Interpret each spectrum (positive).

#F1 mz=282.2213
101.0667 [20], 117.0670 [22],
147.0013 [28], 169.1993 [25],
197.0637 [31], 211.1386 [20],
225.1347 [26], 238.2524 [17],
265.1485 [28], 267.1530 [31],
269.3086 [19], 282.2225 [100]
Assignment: Tentative composition C20H28N+. A better scan would help confirm this. Some main peaks are unassigned, so the spectrum may be mixed. It comes off at 540 s.

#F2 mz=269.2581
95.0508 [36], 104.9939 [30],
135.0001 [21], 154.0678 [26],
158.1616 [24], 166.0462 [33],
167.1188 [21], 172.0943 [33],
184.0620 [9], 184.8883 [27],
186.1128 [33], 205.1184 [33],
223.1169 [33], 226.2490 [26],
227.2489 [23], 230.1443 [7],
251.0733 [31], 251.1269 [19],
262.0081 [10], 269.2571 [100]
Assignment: Losses from the precursor: C2H2O to 227.2489. It comes off at 530 s.

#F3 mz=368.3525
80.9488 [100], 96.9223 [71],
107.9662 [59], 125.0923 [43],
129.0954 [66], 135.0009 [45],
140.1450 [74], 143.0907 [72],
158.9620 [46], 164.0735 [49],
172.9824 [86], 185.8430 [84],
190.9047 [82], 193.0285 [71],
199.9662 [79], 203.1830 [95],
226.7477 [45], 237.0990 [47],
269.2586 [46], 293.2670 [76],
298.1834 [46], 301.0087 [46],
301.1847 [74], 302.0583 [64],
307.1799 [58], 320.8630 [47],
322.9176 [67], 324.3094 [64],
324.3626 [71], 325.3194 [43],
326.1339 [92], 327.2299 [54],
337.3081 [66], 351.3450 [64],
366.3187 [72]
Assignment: Tentative composition C23H46NO2+. A better scan would help confirm this. Some main peaks are unassigned, so the spectrum may be mixed. It comes off at 580 s.

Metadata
MS platform: maXis
Method: C18 reversed-phase, positive mode, maXis
Run type: blank
Title: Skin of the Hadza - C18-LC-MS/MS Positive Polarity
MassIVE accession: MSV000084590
